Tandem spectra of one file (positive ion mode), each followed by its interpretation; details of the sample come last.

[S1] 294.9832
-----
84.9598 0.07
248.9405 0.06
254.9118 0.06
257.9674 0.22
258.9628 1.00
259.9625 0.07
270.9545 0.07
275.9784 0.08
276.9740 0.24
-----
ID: Reads as inorganic or metal-containing ion. tR 25 s.

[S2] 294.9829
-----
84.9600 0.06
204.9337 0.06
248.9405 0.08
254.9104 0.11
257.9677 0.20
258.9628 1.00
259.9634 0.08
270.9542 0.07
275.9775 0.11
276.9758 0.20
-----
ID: Reads as inorganic or metal-containing ion. tR 55 s.

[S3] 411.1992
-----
79.0545 0.07 = C6H7+
93.0701 0.34 = C7H9+
107.0855 0.46 = C8H11+
121.1011 0.10 = C9H13+
149.1326 1.00 = C11H17+
199.1692 0.07 = C12H23O2+
312.2536 0.17
351.1781 0.70 = C17H28NaO6+ (C2H4O2 lost)
371.1630 0.28
411.1985 0.95 = C19H32NaO8+ (precursor)
-----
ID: Likely formula C19H32O8 ([M+Na]+, ion C19H32NaO8+). This scan alone may not settle the call. tR 145 s.

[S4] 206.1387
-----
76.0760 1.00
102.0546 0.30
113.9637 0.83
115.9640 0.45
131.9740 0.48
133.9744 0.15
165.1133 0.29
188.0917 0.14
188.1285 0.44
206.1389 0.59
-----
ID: Likely Dexpanthenol, CC(C)(CO)C(O)C(=O)NCCCO or a close isomer (C9H19NO4, [M+H]+). tR 145 s.

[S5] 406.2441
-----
72.0810 0.07
84.0810 0.12
93.0702 0.11 = C7H9+
100.1122 0.47
107.0855 0.27 = C8H11+
121.1011 0.11 = C9H13+
135.0022 0.43
149.1327 1.00 = C11H17+
331.9887 0.06
339.1609 0.09
-----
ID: Best ion formula, uncertain: C19H36NO8+. This ion alone may not settle the call. tR 145 s.

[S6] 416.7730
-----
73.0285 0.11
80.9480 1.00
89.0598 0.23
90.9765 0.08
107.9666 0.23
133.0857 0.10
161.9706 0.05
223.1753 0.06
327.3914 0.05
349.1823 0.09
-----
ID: Low-mass fragments fit 89.0598 C4H9O2+, 73.0285 C3H5O2+. Commonly read as 89.0598 (polyethylene glycol unit), though other structures fit. tR 344 s.

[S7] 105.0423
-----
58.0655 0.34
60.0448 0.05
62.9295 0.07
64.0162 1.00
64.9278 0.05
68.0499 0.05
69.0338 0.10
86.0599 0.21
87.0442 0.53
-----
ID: Low-mass fragments fit 60.0448 C2H6NO+. tR 349 s.

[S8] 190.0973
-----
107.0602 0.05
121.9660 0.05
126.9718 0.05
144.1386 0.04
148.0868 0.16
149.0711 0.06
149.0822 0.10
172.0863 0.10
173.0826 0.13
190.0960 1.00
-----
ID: Best ion formula, uncertain: C10H12N3O+. tR 355 s.

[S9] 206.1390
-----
76.0758 1.00 = C3H10NO+ (C6H10O3 lost)
84.0808 0.30 = C5H10N+ (C4H10O4 lost)
102.0551 0.14 = C4H8NO2+ (piece *C(=O)NCCCO)
110.0714 0.30
113.9643 0.25
115.9644 0.12
121.0648 0.14 = C8H9O+ (CH11NO3 lost)
178.0872 0.15
188.1282 0.37 = C9H18NO3+ (H2O lost)
206.1388 0.64 = C9H20NO4+ (precursor)
-----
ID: [M+H]+ of C9H19NO4, probably Dexpanthenol, CC(C)(CO)C(O)C(=O)NCCCO. tR 370 s.
Chance of each structure for C9H19NO4 [M+H]+: Dexpanthenol, CC(C)(CO)C(O)C(=O)NCCCO: 84% | none of these: 16%

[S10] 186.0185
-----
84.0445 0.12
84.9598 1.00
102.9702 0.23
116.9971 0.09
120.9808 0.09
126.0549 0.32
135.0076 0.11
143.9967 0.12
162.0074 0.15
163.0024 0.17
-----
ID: Reads as calcium adduct ion (CaC4H8N3O3+). tR 397 s.

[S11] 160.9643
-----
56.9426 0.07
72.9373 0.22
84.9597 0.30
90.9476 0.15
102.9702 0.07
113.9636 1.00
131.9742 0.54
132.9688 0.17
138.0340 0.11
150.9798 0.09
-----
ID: Reads as inorganic or metal-containing ion. tR 402 s.

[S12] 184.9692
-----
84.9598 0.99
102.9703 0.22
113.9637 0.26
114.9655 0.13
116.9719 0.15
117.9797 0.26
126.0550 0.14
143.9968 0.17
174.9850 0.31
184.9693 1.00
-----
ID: No annotation. tR 417 s.

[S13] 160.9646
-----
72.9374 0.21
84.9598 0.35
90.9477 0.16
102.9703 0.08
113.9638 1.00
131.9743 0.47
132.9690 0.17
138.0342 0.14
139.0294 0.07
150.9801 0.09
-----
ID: Reads as inorganic or metal-containing ion. tR 427 s.

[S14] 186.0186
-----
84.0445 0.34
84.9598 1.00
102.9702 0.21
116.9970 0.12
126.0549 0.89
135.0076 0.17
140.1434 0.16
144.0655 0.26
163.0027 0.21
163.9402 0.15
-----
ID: Unknown. tR 433 s.

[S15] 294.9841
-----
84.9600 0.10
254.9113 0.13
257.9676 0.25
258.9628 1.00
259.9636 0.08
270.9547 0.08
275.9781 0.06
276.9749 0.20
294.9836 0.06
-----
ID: Reads as inorganic or metal-containing ion. tR 450 s.

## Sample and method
Instrument: Q Exactive
Study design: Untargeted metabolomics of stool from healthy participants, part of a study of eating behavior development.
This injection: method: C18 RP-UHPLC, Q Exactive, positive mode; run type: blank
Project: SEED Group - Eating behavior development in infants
